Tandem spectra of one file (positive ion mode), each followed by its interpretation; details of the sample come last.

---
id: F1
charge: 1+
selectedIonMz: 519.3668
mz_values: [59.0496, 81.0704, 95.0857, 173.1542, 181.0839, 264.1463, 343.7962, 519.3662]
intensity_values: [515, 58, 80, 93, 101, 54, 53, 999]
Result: Fragments with one fitting formula: 173.1542 C10H21O2+, 95.0857 C7H11+, 81.0704 C6H9+, 59.0496 C3H7O+. RT = 531 s

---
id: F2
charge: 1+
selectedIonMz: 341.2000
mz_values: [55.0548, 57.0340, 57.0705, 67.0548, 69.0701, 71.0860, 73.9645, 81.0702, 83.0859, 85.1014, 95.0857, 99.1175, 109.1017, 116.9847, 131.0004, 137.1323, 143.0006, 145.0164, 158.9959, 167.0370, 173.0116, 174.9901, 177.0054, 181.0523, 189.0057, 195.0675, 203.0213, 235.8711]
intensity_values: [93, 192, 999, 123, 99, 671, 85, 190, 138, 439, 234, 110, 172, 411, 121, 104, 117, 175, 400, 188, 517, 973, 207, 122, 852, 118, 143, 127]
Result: Fragments with one fitting formula: 137.1323 C10H17+, 109.1017 C8H13+, 99.1175 C7H15+, 95.0857 C7H11+, 85.1014 C6H13+, 83.0859 C6H11+, 81.0702 C6H9+, 71.0860 C5H11+, 69.0701 C5H9+, 67.0548 C5H7+, 57.0705 C4H9+, 57.0340 C3H5O+, 55.0548 C4H7+. RT = 532 s

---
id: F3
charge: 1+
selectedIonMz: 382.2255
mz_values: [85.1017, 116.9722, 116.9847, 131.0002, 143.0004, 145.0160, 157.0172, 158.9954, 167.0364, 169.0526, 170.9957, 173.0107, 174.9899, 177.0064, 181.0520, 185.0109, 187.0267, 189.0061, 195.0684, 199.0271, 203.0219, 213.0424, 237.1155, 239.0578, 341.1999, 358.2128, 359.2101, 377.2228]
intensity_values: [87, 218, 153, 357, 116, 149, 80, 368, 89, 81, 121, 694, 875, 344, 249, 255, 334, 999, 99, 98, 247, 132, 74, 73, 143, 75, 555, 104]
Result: Fragments with one fitting formula: 85.1017 C6H13+. RT = 532 s

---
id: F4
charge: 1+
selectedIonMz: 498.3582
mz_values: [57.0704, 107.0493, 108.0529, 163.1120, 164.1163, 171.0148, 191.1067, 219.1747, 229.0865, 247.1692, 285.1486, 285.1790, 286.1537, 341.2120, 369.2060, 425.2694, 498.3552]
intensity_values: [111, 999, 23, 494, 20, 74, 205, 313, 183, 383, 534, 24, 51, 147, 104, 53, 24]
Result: Likely formula C31H44O4 ([M+NH4]+, ion C31H48NO4+). Confidence 0.88. RT = 534 s.
Peaks: 57.0704 = C4H9+; 107.0493 = C7H7O+; 163.1120 = C11H15O+; 191.1067 = C12H15O2+; 219.1747 = C15H23O+; 229.0865 = C14H13O3+; 247.1692 = C16H23O2+; 285.1486 = C18H21O3+; 341.2120 = C22H29O3+; 369.2060 = C23H29O4+; 425.2694 = C27H37O4+ loss of C4H11N; 498.3552 = C31H48NO4+ precursor

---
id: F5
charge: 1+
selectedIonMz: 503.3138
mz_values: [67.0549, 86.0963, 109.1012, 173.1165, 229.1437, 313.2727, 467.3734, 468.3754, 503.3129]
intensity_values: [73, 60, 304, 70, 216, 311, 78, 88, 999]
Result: Fragments with one fitting formula: 109.1012 C8H13+, 86.0963 C5H12N+, 67.0549 C5H7+. Commonly read as 86.0963 (leucine or isoleucine immonium), though other structures fit. RT = 534 s

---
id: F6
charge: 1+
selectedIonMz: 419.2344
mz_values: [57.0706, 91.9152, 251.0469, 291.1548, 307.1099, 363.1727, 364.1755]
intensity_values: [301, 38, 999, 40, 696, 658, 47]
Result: Tentatively CC(C)(C)c1ccc(OP(=O)(O)Oc2ccccc2C(C)(C)C)c(C(C)(C)C)c1 or a related isomer (C24H35O4P, [M+H]+). Confidence 0.51. RT = 535 s.
Peaks: 57.0706 = C4H9+; 251.0469 = C12H12O4P+; 307.1099 = C16H20O4P+; 363.1727 = C20H28O4P+ loss of C4H8
Ranked candidates for C24H35O4P [M+H]+: CC(C)(C)c1ccc(OP(=O)(O)Oc2ccccc2C(C)(C)C)c(C(C)(C)C)c1: 22%; CC(C)(C)c1ccc(OP(=O)(O)Oc2ccc(C(C)(C)C)cc2C(C)(C)C)cc1 (in silico): 5%; not listed: 73%

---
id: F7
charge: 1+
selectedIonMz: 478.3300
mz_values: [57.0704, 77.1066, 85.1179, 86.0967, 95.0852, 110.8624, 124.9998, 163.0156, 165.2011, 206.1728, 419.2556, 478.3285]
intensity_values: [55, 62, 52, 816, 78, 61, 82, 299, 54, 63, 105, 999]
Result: Tentatively the lipid LPC 16:0 (C24H50NO7P, [M+H-H2O]+). Confidence 0.67. RT = 544 s.
Peaks: 57.0704 = C4H9+; 86.0967 = C5H12N+; 95.0852 = C7H11+; 124.9998 = C2H6O4P+; 163.0156 = C5H8O4P+; 419.2556 = C21H40O6P+ loss of C3H9N; 478.3285 = C24H49NO6P+ precursor

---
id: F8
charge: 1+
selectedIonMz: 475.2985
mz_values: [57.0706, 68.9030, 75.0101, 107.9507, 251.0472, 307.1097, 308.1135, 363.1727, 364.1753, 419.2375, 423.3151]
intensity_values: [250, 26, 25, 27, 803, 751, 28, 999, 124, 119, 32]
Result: Tentatively bis(2,4-ditert-butylphenyl) hydrogen phosphate, CC(C)(C)c1ccc(OP(=O)(O)Oc2ccc(C(C)(C)C)cc2C(C)(C)C)c(C(C)(C)C)c1 (C28H43O4P, [M+H]+). Likely class: Organic phosphoric acids and derivatives. Confidence 0.58. RT = 551 s.
Peaks: 57.0706 = C4H9+; 251.0472 = C12H12O4P+; 307.1097 = C16H20O4P+; 363.1727 = C20H28O4P+; 419.2375 = C24H36O4P+ loss of C4H8
Ranked candidates for C28H43O4P [M+H]+: bis(2,4-ditert-butylphenyl) hydrogen phosphate, CC(C)(C)c1ccc(OP(=O)(O)Oc2ccc(C(C)(C)C)cc2C(C)(C)C)c(C(C)(C)C)c1: 58%; not listed: 42%

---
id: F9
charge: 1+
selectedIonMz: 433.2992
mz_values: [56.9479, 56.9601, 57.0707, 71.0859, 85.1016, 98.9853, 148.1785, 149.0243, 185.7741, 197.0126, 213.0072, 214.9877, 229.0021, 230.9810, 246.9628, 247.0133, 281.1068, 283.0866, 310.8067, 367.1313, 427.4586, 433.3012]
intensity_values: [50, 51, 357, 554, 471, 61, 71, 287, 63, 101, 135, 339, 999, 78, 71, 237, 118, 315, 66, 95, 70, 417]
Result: Fragments with one fitting formula: 85.1016 C6H13+, 71.0859 C5H11+, 57.0707 C4H9+. RT = 567 s

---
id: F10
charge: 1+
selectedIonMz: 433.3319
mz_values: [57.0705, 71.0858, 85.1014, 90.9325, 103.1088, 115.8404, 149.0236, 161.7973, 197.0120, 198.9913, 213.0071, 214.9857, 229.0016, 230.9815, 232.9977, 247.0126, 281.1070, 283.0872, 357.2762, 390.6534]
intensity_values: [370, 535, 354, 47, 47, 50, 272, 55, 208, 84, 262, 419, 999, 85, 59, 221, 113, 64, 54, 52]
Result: The ion is C27H45O4+. Some main peaks are unassigned, so the spectrum may be mixed. RT = 568 s

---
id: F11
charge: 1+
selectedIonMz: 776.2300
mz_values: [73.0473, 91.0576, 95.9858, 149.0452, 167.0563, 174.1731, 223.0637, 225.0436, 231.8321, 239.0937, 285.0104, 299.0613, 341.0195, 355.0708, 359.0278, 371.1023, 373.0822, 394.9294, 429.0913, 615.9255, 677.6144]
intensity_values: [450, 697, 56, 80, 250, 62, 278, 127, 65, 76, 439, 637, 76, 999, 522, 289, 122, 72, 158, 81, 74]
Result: Likely siloxane background ion. Confidence 0.95. RT = 576 s

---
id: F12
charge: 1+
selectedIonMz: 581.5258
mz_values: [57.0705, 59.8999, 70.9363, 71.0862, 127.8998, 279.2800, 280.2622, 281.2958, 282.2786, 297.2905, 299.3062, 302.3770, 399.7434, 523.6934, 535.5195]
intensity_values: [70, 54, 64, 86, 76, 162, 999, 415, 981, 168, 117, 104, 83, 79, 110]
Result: Best ion formula, uncertain: C35H69N2O4+. Confidence 0.72. RT = 578 s.
Peaks: 57.0705 = C4H9+; 71.0862 = C5H11+; 279.2800 = C18H35N2+; 281.2958 = C18H37N2+; 282.2786 = C18H36NO+; 297.2905 = C18H37N2O+; 299.3062 = C18H39N2O+; 535.5195 = C34H67N2O2+ loss of CH2O2

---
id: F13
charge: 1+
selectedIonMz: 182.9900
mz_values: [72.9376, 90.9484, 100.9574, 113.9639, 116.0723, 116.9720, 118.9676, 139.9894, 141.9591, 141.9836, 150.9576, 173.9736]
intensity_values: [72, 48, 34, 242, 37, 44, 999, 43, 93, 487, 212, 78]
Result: Likely inorganic or metal-containing ion. Confidence 0.80. RT = 638 s

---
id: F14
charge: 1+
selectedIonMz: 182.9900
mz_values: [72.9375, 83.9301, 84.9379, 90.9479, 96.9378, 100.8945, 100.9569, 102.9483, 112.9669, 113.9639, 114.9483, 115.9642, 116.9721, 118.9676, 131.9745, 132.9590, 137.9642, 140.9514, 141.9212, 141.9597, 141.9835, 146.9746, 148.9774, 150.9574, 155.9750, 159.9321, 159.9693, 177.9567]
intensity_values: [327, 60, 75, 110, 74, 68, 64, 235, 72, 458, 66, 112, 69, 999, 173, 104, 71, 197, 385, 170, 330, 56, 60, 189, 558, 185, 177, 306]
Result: Likely inorganic or metal-containing ion. Confidence 0.80. RT = 712 s

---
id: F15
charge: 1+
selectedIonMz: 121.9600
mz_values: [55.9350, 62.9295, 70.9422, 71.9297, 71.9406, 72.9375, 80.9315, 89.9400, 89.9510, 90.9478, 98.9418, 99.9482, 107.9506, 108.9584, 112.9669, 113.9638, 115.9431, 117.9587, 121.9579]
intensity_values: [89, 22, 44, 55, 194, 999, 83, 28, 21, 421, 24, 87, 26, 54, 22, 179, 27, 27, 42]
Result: Likely inorganic or metal-containing ion. Confidence 0.80. RT = 713 s

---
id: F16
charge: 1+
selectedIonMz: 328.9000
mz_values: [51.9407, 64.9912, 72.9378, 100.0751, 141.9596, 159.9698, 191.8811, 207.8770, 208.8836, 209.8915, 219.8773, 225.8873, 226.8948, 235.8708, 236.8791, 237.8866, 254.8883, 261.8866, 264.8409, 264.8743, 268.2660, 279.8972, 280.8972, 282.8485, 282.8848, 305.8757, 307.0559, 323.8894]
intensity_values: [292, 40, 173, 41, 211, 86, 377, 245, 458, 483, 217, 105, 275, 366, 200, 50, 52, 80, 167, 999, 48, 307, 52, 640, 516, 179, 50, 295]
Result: Likely inorganic or metal-containing ion. Confidence 0.65. RT = 714 s

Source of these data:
Sample origin: Mus musculus
Mass spectrometer: Q Exactive
Sample: material: vagina; extract: methanol-water (1:1); sex: female; method: C18 reverse phase, positive ESI, Q Exactive
Title: ABX 3D Mouse Plates 17-21
